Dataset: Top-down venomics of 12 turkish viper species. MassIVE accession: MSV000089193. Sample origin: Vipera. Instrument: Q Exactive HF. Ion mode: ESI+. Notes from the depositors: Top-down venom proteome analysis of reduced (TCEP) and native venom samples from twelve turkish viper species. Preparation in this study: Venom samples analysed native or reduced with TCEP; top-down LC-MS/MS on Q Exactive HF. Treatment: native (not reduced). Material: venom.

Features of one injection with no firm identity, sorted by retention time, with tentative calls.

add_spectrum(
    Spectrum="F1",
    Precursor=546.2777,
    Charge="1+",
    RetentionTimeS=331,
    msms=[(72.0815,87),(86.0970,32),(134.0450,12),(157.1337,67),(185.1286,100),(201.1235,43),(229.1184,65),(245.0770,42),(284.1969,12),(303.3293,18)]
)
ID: Tentative composition C23H40N5O10+. This spectrum alone may not be enough to confirm it.
Annotated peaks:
- m/z 72.0815 C4H10N+
- m/z 86.0970 C5H12N+
- m/z 134.0450 C4H8NO4+
- m/z 157.1337 C8H17N2O+
- m/z 185.1286 C9H17N2O2+
- m/z 201.1235 C9H17N2O3+
- m/z 229.1184 C10H17N2O4+
- m/z 245.0770 C9H13N2O6+
- m/z 284.1969 C14H26N3O3+

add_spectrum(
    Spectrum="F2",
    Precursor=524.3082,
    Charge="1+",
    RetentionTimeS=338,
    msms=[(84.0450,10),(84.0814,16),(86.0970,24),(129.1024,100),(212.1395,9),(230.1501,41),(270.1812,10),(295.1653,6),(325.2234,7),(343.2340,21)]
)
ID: Likely formula C25H41N5O7 ([M+H]+, ion C25H42N5O7+). Likely class: Polypeptides.
Annotated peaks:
- m/z 84.0450 C4H6NO+
- m/z 84.0814 C5H10N+
- m/z 86.0970 C5H12N+
- m/z 129.1024 C6H13N2O+
- m/z 212.1395 C10H18N3O2+
- m/z 230.1501 C10H20N3O3+
- m/z 270.1812 C13H24N3O3+
- m/z 295.1653 C15H23N2O4+
- m/z 343.2340 C16H31N4O4+

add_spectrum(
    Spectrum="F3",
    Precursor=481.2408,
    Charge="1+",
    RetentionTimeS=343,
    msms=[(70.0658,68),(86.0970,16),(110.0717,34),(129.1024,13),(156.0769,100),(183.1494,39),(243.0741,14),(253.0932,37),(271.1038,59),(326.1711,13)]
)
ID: By mass alone: 156.0769 C6H10N3O2+, 129.1024 C6H13N2O+, 110.0717 C5H8N3+, 86.0970 C5H12N+, 70.0658 C4H8N+. Candidate ion formulas, none certain: C21H33N6O7+ (97% of fragment height). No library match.

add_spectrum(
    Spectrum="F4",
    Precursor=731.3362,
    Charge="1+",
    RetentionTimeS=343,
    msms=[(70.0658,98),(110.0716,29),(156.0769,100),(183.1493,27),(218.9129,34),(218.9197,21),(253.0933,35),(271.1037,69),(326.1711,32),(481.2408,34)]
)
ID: Likely formula C33H46N8O11 ([M+H]+, ion C33H47N8O11+).
Possible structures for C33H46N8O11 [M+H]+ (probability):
- CCC(C)C(NC(=O)C(CO)NC(=O)C(Cc1ccc(O)cc1)NC(=O)C1CCCN1)C(=O)NC(CC(=O)O)C(=O)NC(Cc1cnc[nH]1)C(=O)O (in silico) (0.10)
- something else (0.90)
Annotated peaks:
- m/z 70.0658 C4H8N+
- m/z 110.0716 C5H8N3+
- m/z 156.0769 C6H10N3O2+
- m/z 183.1493 C10H19N2O+

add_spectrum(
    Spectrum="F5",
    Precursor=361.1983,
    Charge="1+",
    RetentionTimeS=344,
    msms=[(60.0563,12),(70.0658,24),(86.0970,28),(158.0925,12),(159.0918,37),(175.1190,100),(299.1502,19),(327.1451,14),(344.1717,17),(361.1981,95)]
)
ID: [M+H]+ of C17H24N6O3; a weak lead is tryptophylarginine, NC(N)=NCCCC(NC(=O)C(N)Cc1c[nH]c2ccccc12)C(=O)O or something close to it. Likely class: Carboxylic acids and derivatives.
Possible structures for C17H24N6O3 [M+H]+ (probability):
- N=C(N)NCCCC(N)C(=O)NC(Cc1c[nH]c2ccccc12)C(=O)O (0.23)
- tryptophylarginine, NC(N)=NCCCC(NC(=O)C(N)Cc1c[nH]c2ccccc12)C(=O)O (0.16)
- NC(N)=NCCCC(N)C(=O)OC(=O)C(N)Cc1c[nH]c2ccccc12 (0.09)
- something else (0.52)
Annotated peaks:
- m/z 70.0658 C4H8N+
- m/z 86.0970 C5H12N+
- m/z 158.0925 C6H12N3O2+
- m/z 159.0918 C10H11N2+
- m/z 175.1190 C6H15N4O2+
- m/z 299.1502 C16H19N4O2+ (CH6N2O lost)
- m/z 344.1717 C17H22N5O3+ (NH3 lost)
- m/z 361.1981 C17H25N6O3+ precursor

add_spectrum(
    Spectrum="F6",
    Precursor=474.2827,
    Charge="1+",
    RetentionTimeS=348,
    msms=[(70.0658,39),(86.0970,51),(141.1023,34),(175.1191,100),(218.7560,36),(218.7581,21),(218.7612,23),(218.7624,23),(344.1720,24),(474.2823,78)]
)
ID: Tentative composition C23H36N7O4+.
Possible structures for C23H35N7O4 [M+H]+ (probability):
- leucyltryptophylarginine, CC(C)CC(N)C(=O)NC(Cc1c[nH]c2ccccc12)C(=O)NC(CCCN=C(N)N)C(=O)O (0.17)
- WIR, CCC(C)C(NC(=O)C(N)Cc1c[nH]c2ccccc12)C(=O)NC(CCCN=C(N)N)C(=O)O (0.13)
- CC(C)CC(NC(=O)C(N)Cc1c[nH]c2ccccc12)C(=O)NC(CCCN=C(N)N)C(=O)O (0.13)
- CCC(C)C(N)C(=O)NC(Cc1c[nH]c2ccccc12)C(=O)NC(CCCN=C(N)N)C(=O)O (0.09)
- something else (0.48)
Annotated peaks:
- m/z 70.0658 C4H8N+
- m/z 86.0970 C5H12N+
- m/z 141.1023 C7H13N2O+
- m/z 175.1191 C6H15N4O2+
- m/z 344.1720 C17H22N5O3+
- m/z 474.2823 C23H36N7O4+ precursor

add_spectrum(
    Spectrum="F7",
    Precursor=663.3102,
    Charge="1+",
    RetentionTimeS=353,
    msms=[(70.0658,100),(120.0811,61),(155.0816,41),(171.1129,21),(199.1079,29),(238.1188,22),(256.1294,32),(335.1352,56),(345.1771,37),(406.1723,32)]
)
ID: By mass alone: 155.0816 C7H11N2O2+, 120.0811 C8H10N+, 70.0658 C4H8N+. Formula: undetermined. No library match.

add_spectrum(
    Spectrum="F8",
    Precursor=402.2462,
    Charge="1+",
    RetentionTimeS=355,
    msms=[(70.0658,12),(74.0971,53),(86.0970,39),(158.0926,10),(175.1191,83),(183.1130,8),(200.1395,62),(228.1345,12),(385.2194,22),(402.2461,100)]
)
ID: [M+H]+ of C16H31N7O5; a weak lead is Ile-Asn-Arg, CCC(C)C(N)C(=O)NC(CC(N)=O)C(=O)NC(CCCN=C(N)N)C(=O)O or something close to it. Likely class: Polypeptides.
Annotated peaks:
- m/z 70.0658 C4H8N+
- m/z 74.0971 C4H12N+
- m/z 86.0970 C5H12N+
- m/z 158.0926 C6H12N3O2+
- m/z 175.1191 C6H15N4O2+
- m/z 183.1130 C9H15N2O2+
- m/z 200.1395 C9H18N3O2+
- m/z 228.1345 C10H18N3O3+
- m/z 385.2194 C16H29N6O5+ (NH3 lost)
- m/z 402.2461 C16H32N7O5+ precursor

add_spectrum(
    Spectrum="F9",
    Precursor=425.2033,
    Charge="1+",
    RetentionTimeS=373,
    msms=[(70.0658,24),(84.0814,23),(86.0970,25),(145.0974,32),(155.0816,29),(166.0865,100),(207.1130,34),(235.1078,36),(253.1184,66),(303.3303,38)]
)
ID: Tentative composition C19H29N4O7+.
Annotated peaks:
- m/z 70.0658 C4H8N+
- m/z 84.0814 C5H10N+
- m/z 86.0970 C5H12N+
- m/z 145.0974 C6H13N2O2+
- m/z 155.0816 C7H11N2O2+
- m/z 166.0865 C9H12NO2+
- m/z 207.1130 C11H15N2O2+
- m/z 235.1078 C12H15N2O3+
- m/z 253.1184 C12H17N2O4+

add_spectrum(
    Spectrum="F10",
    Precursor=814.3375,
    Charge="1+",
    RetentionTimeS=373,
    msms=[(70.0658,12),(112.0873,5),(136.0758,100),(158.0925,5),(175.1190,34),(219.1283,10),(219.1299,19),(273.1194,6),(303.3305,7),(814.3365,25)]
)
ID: By mass alone: 158.0925 C6H12N3O2+, 136.0758 C8H10NO+, 70.0658 C4H8N+. Formula: undetermined. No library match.

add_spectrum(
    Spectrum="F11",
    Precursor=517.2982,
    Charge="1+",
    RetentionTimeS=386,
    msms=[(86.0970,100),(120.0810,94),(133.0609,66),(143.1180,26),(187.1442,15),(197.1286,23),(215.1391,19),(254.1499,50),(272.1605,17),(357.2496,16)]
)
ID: Tentative composition C22H41N6O8+.
Annotated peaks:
- m/z 86.0970 C5H12N+
- m/z 120.0810 C8H10N+
- m/z 133.0609 C4H9N2O3+
- m/z 143.1180 C7H15N2O+
- m/z 187.1442 C9H19N2O2+
- m/z 197.1286 C10H17N2O2+
- m/z 215.1391 C10H19N2O3+
- m/z 254.1499 C12H20N3O3+
- m/z 272.1605 C12H22N3O4+
- m/z 357.2496 C17H33N4O4+

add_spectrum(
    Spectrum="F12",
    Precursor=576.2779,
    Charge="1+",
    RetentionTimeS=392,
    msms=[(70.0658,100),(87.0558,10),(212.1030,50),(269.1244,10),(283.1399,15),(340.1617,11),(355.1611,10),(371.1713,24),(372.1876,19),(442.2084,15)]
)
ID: Tentative composition C26H38N7O8+. Another ion of the same compound would help confirm this.
Annotated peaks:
- m/z 70.0658 C4H8N+
- m/z 87.0558 C3H7N2O+
- m/z 212.1030 C9H14N3O3+
- m/z 283.1399 C11H23O8+
- m/z 340.1617 C14H22N5O5+
- m/z 442.2084 C22H28N5O5+

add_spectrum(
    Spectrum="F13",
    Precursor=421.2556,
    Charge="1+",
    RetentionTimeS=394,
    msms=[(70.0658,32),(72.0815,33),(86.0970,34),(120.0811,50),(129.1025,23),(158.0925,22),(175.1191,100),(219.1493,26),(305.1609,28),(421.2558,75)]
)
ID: [M+H]+ of C20H32N6O4; a weak lead is Val-Phe-Arg, CC(C)C(N)C(=O)NC(Cc1ccccc1)C(=O)NC(CCCN=C(N)N)C(=O)O or something close to it.
Possible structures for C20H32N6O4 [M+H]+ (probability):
- Val-Phe-Arg, CC(C)C(N)C(=O)NC(Cc1ccccc1)C(=O)NC(CCCN=C(N)N)C(=O)O (0.65)
- something else (0.35)
Annotated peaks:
- m/z 70.0658 C4H8N+
- m/z 72.0815 C4H10N+
- m/z 86.0970 C5H12N+
- m/z 120.0811 C8H10N+
- m/z 129.1025 C6H13N2O+
- m/z 158.0925 C6H12N3O2+
- m/z 175.1191 C6H15N4O2+
- m/z 219.1493 C13H19N2O+
- m/z 305.1609 C15H21N4O3+
- m/z 421.2558 C20H33N6O4+ precursor

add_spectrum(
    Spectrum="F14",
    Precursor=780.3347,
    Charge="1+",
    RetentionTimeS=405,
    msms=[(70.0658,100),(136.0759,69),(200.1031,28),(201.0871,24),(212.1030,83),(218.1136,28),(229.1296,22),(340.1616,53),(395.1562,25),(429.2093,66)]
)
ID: By mass alone: 136.0759 C8H10NO+, 70.0658 C4H8N+. Formula: undetermined. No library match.

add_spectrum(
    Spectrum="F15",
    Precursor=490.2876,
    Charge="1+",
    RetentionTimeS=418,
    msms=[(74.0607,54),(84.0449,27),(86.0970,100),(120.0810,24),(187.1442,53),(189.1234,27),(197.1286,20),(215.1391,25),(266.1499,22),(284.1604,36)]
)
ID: Tentative composition C21H40N5O8+.
Possible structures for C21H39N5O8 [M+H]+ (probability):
- CC(C)CC(N)C(=O)NC(CO)C(=O)NC(CC(C)C)C(=O)NC(C(=O)NCC(=O)O)C(C)O (0.11)
- CC(C)CC(NC(=O)C(N)CO)C(=O)NC(C(=O)NC(CC(C)C)C(=O)NCC(=O)O)C(C)O (in silico) (0.03)
- CC(C)CC(NC(=O)C(N)CO)C(=O)NC(C(=O)NC(C(=O)NC(C)C(=O)O)C(C)C)C(C)O (in silico) (0.03)
- something else (0.83)
Annotated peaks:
- m/z 74.0607 C3H8NO+
- m/z 84.0449 C4H6NO+
- m/z 86.0970 C5H12N+
- m/z 120.0810 C8H10N+
- m/z 187.1442 C9H19N2O2+
- m/z 189.1234 C8H17N2O3+
- m/z 197.1286 C10H17N2O2+
- m/z 215.1391 C10H19N2O3+
- m/z 266.1499 C13H20N3O3+
- m/z 284.1604 C13H22N3O4+

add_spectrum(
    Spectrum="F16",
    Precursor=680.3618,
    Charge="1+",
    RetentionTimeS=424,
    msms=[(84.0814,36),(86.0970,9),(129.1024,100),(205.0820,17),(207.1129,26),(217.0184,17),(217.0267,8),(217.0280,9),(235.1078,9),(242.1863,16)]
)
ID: By mass alone: 129.1024 C6H13N2O+, 86.0970 C5H12N+, 84.0814 C5H10N+. Formula: undetermined. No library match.

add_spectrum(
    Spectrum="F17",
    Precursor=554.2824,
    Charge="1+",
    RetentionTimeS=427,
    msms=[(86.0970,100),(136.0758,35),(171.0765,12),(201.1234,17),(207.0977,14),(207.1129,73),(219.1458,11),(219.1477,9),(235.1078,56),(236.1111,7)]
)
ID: Tentative composition C25H40N5O9+.
Possible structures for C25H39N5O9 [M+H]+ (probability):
- CC(C)CC(NC(=O)C(CO)NC(=O)C(N)Cc1ccccc1)C(=O)NC(CO)C(=O)NC(C(=O)O)C(C)O (0.05)
- CC(C)CC(NC(=O)C(NC(=O)C(Cc1ccc(O)cc1)NC(=O)C(C)N)C(C)O)C(=O)NC(CO)C(=O)O (in silico) (0.04)
- CC(C)CC(NC(=O)C(NC(=O)C(Cc1ccc(O)cc1)NC(=O)C(N)CO)C(C)O)C(=O)NC(C)C(=O)O (0.03)
- CCC(C)C(N)C(=O)NC(Cc1ccc(O)cc1)C(=O)NC(C)C(=O)NC(CO)C(=O)NC(C(=O)O)C(C)O (in silico) (0.03)
- something else (0.85)
Annotated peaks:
- m/z 86.0970 C5H12N+
- m/z 136.0758 C8H10NO+
- m/z 171.0765 C7H11N2O3+
- m/z 201.1234 C9H17N2O3+
- m/z 207.0977 C7H15N2O5+
- m/z 207.1129 C11H15N2O2+
- m/z 219.1458 C8H19N4O3+
- m/z 235.1078 C12H15N2O3+

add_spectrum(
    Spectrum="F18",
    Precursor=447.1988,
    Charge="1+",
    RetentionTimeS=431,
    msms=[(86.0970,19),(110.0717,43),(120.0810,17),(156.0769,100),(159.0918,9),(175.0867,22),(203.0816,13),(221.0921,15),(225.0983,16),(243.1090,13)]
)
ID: Likely formula C20H26N6O6 ([M+H]+, ion C20H27N6O6+).
Possible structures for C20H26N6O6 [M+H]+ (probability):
- NC(Cc1ccccc1)C(=O)NCC(=O)NC(CO)C(=O)NC(Cc1cnc[nH]1)C(=O)O (in silico) (0.09)
- NC(=O)CCC(N)C(=O)NC(Cc1ccc(O)cc1)C(=O)NC(Cc1cnc[nH]1)C(=O)O (0.04)
- something else (0.87)
Annotated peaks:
- m/z 86.0970 C5H12N+
- m/z 110.0717 C5H8N3+
- m/z 120.0810 C8H10N+
- m/z 156.0769 C6H10N3O2+
- m/z 159.0918 C10H11N2+
- m/z 175.0867 C10H11N2O+
- m/z 203.0816 C11H11N2O2+
- m/z 221.0921 C11H13N2O3+
- m/z 225.0983 C9H13N4O3+
- m/z 243.1090 C9H15N4O4+

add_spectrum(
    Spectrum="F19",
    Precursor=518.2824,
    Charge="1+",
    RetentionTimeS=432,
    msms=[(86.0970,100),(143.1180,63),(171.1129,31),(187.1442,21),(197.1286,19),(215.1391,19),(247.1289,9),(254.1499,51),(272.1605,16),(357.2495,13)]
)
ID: Tentative composition C22H40N5O9+.
Annotated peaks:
- m/z 86.0970 C5H12N+
- m/z 143.1180 C7H15N2O+
- m/z 171.1129 C8H15N2O2+
- m/z 187.1442 C9H19N2O2+
- m/z 197.1286 C10H17N2O2+
- m/z 215.1391 C10H19N2O3+
- m/z 247.1289 C10H19N2O5+
- m/z 254.1499 C12H20N3O3+
- m/z 272.1605 C12H22N3O4+
- m/z 357.2495 C17H33N4O4+

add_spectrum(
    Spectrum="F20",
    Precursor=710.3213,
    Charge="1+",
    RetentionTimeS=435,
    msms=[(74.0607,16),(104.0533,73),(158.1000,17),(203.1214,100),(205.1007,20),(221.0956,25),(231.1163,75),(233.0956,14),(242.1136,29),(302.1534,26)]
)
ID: By mass alone: 74.0607 C3H8NO+. Formula: undetermined. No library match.

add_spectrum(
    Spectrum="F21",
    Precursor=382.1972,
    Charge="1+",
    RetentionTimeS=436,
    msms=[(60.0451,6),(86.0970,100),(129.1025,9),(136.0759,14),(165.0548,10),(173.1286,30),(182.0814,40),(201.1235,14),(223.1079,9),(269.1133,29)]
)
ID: [M+H]+ of C18H27N3O6; a weak lead is Ile-Ser-Tyr, CCC(C)C(N)C(=O)NC(CO)C(=O)NC(Cc1ccc(O)cc1)C(=O)O or something close to it.
Possible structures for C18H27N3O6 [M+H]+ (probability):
- Ile-Ser-Tyr, CCC(C)C(N)C(=O)NC(CO)C(=O)NC(Cc1ccc(O)cc1)C(=O)O (0.53)
- something else (0.47)
Annotated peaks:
- m/z 60.0451 C2H6NO+
- m/z 86.0970 C5H12N+
- m/z 129.1025 C6H13N2O+
- m/z 136.0759 C8H10NO+
- m/z 165.0548 C9H9O3+
- m/z 173.1286 C8H17N2O2+
- m/z 182.0814 C9H12NO3+
- m/z 201.1235 C9H17N2O3+
- m/z 223.1079 C11H15N2O3+
- m/z 269.1133 C12H17N2O5+

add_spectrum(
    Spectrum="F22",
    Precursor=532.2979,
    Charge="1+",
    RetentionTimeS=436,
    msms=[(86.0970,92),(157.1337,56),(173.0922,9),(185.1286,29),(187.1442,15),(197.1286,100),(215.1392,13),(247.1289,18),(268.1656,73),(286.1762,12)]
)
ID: Tentative composition C23H42N5O9+.
Possible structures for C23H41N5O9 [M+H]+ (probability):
- CCC(C)C(NC(=O)C(C)N)C(=O)NC(C(=O)NC(C(=O)NC(CC(=O)O)C(=O)O)C(C)CC)C(C)O (in silico) (0.05)
- CCC(C)C(NC(=O)C(C)N)C(=O)NC(C(=O)NC(CC(C)C)C(=O)NC(CC(=O)O)C(=O)O)C(C)O (in silico) (0.04)
- CC(C)CC(NC(=O)C(N)C(C)O)C(=O)NC(C)C(=O)NC(C(=O)NC(CCC(=O)O)C(=O)O)C(C)C (0.04)
- something else (0.87)
Annotated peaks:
- m/z 86.0970 C5H12N+
- m/z 157.1337 C8H17N2O+
- m/z 173.0922 C7H13N2O3+
- m/z 185.1286 C9H17N2O2+
- m/z 187.1442 C9H19N2O2+
- m/z 197.1286 C10H17N2O2+
- m/z 215.1392 C10H19N2O3+
- m/z 247.1289 C10H19N2O5+
- m/z 268.1656 C13H22N3O3+
- m/z 286.1762 C13H24N3O4+

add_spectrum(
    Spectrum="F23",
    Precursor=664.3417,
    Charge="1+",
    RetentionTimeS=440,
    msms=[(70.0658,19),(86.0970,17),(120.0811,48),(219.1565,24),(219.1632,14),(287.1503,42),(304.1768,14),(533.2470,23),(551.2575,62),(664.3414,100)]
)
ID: By mass alone: 120.0811 C8H10N+, 86.0970 C5H12N+, 70.0658 C4H8N+. Formula: undetermined. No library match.

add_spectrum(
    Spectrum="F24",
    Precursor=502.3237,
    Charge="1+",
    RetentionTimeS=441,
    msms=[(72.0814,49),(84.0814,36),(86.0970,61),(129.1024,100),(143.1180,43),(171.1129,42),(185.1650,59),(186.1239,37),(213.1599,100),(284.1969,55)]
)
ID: Likely formula C23H43N5O7 ([M+H]+, ion C23H44N5O7+).
Annotated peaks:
- m/z 72.0814 C4H10N+
- m/z 84.0814 C5H10N+
- m/z 86.0970 C5H12N+
- m/z 129.1024 C6H13N2O+
- m/z 143.1180 C7H15N2O+
- m/z 171.1129 C8H15N2O2+
- m/z 185.1650 C10H21N2O+
- m/z 186.1239 C8H16N3O2+
- m/z 213.1599 C11H21N2O2+
- m/z 284.1969 C14H26N3O3+

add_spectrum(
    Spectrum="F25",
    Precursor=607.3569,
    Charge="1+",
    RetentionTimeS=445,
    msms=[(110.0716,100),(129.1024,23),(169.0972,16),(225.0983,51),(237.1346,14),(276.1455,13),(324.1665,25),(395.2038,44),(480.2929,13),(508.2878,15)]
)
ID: Tentative composition C28H47N8O7+.
Annotated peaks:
- m/z 110.0716 C5H8N3+
- m/z 129.1024 C6H13N2O+
- m/z 169.0972 C8H13N2O2+
- m/z 395.2038 C17H27N6O5+
- m/z 480.2929 C22H38N7O5+
- m/z 508.2878 C23H38N7O6+ (C5H9NO lost)

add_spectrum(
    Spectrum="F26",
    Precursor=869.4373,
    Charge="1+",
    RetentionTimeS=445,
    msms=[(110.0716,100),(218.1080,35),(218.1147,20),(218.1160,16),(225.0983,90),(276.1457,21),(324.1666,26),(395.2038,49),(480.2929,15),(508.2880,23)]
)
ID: By mass alone: 110.0716 C5H8N3+. Formula: undetermined. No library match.

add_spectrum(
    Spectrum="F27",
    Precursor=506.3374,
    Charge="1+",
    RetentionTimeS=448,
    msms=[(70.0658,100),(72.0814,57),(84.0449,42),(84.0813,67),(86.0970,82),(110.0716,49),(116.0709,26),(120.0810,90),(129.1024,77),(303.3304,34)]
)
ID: By mass alone: 129.1024 C6H13N2O+, 120.0810 C8H10N+, 116.0709 C5H10NO2+, 110.0716 C5H8N3+, 86.0970 C5H12N+, 84.0813 C5H10N+, 84.0449 C4H6NO+, 72.0814 C4H10N+, 70.0658 C4H8N+. Candidate ion formulas, none certain: C31H44N3O3+ (81% of fragment height). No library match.

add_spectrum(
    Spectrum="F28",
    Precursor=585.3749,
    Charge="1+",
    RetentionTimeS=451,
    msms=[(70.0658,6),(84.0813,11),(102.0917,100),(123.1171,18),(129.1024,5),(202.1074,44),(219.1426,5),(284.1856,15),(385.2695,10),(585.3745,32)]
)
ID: Tentative composition C30H53N2O9+.
Possible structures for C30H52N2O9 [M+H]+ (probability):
- CC1(C)CC(OC(=O)CCC(=O)OC2CC(C)(C)N(CCOC(=O)CCC(=O)O)C(C)(C)C2)CC(C)(C)N1CCO (in silico) (0.10)
- something else (0.90)
Annotated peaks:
- m/z 70.0658 C4H8N+
- m/z 84.0813 C5H10N+
- m/z 102.0917 C5H12NO+
- m/z 123.1171 C9H15+
- m/z 129.1024 C6H13N2O+
- m/z 202.1074 C9H16NO4+
- m/z 284.1856 C15H26NO4+
- m/z 385.2695 C20H37N2O5+
- m/z 585.3745 C30H53N2O9+ precursor

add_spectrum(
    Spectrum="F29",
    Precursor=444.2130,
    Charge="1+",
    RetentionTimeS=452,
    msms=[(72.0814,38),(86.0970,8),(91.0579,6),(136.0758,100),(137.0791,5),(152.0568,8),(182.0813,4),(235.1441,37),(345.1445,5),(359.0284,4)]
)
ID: [M+H]+ of C23H29N3O6; a weak lead is Val-Tyr-Tyr, CC(C)C(N)C(=O)NC(Cc1ccc(O)cc1)C(=O)NC(Cc1ccc(O)cc1)C(=O)O or something close to it.
Possible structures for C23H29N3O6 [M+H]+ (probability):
- Val-Tyr-Tyr, CC(C)C(N)C(=O)NC(Cc1ccc(O)cc1)C(=O)NC(Cc1ccc(O)cc1)C(=O)O (0.55)
- Tyr-Val-Tyr, CC(C)C(NC(=O)C(N)Cc1ccc(O)cc1)C(=O)NC(Cc1ccc(O)cc1)C(=O)O (0.04)
- something else (0.41)
Annotated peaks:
- m/z 72.0814 C4H10N+
- m/z 86.0970 C5H12N+
- m/z 136.0758 C8H10NO+
- m/z 152.0568 C4H10NO5+
- m/z 182.0813 C9H12NO3+
- m/z 235.1441 C13H19N2O2+
- m/z 345.1445 C18H21N2O5+ (C5H9NO lost)

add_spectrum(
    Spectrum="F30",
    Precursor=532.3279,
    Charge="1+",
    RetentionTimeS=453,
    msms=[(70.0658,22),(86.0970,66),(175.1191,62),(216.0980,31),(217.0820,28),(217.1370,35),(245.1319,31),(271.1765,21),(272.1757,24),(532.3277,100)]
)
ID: By mass alone: 86.0970 C5H12N+, 70.0658 C4H8N+. Formula: undetermined. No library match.
